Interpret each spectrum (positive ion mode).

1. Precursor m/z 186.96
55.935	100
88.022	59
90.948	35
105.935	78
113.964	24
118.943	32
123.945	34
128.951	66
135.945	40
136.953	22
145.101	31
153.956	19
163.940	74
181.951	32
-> Likely inorganic or metal-containing ion. Elutes at 4.7 min.

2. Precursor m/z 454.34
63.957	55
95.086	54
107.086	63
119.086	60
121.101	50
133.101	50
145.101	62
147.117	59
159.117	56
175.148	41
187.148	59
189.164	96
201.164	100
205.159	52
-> The ion is C30H45O3+. The selected precursor is its M+1 isotope peak. Elutes at 4.7 min.

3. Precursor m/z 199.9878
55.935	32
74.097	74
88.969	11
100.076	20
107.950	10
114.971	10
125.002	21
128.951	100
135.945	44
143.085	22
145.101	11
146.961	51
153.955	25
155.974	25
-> Probably not a sample metabolite as such: iron adduct ion, FeC5H8N2O3+. Elutes at 4.6 min.

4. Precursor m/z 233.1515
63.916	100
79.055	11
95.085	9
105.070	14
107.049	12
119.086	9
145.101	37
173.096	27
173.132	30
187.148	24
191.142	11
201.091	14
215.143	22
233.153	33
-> By mass alone: 173.132 C13H17+, 95.085 C7H11+, 79.055 C6H7+. Elutes at 4.5 min.

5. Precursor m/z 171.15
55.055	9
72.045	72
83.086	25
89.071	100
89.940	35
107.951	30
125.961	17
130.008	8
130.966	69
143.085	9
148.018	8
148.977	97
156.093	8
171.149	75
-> By mass alone: 89.071 C3H9N2O+, 83.086 C6H11+, 72.045 C3H6NO+, 55.055 C4H7+. Elutes at 4.6 min.

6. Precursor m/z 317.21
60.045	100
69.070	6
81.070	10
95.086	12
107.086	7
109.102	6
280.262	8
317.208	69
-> By mass alone: 109.102 C8H13+, 107.086 C8H11+, 95.086 C7H11+, 81.070 C6H9+, 69.070 C5H9+, 60.045 C2H6NO+. Elutes at 4.7 min.

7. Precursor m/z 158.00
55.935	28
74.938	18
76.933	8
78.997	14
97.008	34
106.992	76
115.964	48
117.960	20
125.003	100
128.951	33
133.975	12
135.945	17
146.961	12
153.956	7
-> Likely inorganic or metal-containing ion. This scan alone may not settle the call. Elutes at 4.7 min.

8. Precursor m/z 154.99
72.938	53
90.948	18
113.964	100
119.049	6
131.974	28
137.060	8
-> Likely inorganic or metal-containing ion. Elutes at 4.7 min.

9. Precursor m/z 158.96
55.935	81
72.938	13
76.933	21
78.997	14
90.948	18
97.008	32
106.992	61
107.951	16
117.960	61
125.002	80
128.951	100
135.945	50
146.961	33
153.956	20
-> Likely inorganic or metal-containing ion. Elutes at 4.6 min.

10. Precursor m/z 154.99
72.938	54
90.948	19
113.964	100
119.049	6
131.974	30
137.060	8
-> Likely inorganic or metal-containing ion. Elutes at 4.6 min.

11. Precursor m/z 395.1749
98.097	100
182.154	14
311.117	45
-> By mass alone: 98.097 C6H12N+. Elutes at 4.6 min.

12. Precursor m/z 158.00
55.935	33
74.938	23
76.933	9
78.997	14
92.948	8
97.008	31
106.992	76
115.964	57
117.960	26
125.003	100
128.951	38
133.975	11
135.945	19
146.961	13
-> Likely inorganic or metal-containing ion. Elutes at 4.7 min.

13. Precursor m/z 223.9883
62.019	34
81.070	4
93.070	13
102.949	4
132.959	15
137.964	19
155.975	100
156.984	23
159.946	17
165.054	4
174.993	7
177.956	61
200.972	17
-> Likely inorganic or metal-containing ion. Elutes at 4.8 min.

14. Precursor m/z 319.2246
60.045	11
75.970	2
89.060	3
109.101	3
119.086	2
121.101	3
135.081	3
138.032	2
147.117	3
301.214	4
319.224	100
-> By mass alone: 119.086 C9H11+, 109.101 C8H13+, 89.060 C4H9O2+, 60.045 C2H6NO+. Possible markers: 89.060 (polyethylene glycol unit). Elutes at 4.6 min.

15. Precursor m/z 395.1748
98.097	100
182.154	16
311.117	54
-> By mass alone: 98.097 C6H12N+. Elutes at 4.6 min.

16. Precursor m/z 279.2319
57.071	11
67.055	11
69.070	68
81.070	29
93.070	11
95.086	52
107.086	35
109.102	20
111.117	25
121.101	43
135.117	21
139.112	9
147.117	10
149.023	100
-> By mass alone: 147.117 C11H15+, 139.112 C9H15O+, 111.117 C8H15+, 109.102 C8H13+, 107.086 C8H11+, 95.086 C7H11+, 93.070 C7H9+, 81.070 C6H9+, 69.070 C5H9+, 67.055 C5H7+, 57.071 C4H9+. Elutes at 4.6 min.

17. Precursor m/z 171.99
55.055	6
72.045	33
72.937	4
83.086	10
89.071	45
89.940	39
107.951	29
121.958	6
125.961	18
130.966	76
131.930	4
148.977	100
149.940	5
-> Likely inorganic or metal-containing ion. Elutes at 4.6 min.

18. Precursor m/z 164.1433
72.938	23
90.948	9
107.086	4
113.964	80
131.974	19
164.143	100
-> Likely inorganic or metal-containing ion. Elutes at 4.7 min.

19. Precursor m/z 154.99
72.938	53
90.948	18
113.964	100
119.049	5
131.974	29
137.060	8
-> Likely inorganic or metal-containing ion. Elutes at 4.5 min.

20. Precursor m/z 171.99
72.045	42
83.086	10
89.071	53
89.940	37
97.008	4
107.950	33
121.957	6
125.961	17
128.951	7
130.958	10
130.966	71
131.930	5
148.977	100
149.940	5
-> Likely inorganic or metal-containing ion. Elutes at 4.7 min.

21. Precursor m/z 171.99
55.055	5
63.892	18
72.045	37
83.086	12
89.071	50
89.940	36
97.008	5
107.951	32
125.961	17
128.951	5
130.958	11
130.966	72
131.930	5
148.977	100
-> Likely inorganic or metal-containing ion. Elutes at 4.7 min.

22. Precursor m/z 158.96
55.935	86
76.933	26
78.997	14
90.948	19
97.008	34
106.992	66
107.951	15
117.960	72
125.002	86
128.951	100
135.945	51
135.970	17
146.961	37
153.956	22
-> Probably not a sample metabolite as such: calcium adduct ion, CaC4H2NO2Na+. Elutes at 4.8 min.

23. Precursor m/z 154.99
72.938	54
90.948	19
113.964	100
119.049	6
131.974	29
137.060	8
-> Likely inorganic or metal-containing ion. Elutes at 4.7 min.

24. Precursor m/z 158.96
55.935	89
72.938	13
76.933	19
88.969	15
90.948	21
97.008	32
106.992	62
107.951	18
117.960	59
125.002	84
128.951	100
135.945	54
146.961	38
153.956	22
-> Likely inorganic or metal-containing ion. Elutes at 4.6 min.

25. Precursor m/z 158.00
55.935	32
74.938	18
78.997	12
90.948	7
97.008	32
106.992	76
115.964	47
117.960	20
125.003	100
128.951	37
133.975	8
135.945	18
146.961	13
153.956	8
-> Likely inorganic or metal-containing ion. Elutes at 4.6 min.

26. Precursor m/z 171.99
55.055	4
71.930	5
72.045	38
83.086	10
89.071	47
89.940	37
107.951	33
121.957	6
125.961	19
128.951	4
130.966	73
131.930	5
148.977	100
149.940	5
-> Likely inorganic or metal-containing ion. Elutes at 4.6 min.

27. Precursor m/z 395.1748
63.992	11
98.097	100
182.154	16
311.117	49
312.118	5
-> By mass alone: 98.097 C6H12N+. Elutes at 4.7 min.

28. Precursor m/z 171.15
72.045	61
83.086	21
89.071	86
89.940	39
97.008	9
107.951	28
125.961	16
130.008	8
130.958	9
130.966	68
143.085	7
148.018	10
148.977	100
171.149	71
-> By mass alone: 89.071 C3H9N2O+, 83.086 C6H11+, 72.045 C3H6NO+. Elutes at 4.8 min.

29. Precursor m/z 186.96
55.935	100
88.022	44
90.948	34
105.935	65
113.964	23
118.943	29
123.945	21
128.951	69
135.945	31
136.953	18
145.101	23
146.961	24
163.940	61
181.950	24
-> Likely inorganic or metal-containing ion. Elutes at 4.6 min.

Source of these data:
Organism or sample type: Euphorbiaceae
Instrument: Q-Exactive Plus
Preparation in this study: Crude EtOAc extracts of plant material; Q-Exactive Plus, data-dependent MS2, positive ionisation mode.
Run details: method: Q-Exactive Plus, ddMS2, positive mode; material: plant crude extract; setting: New Caledonia; extract: ethyl acetate
Dataset: New Caledonian Euphorbiaceae part1
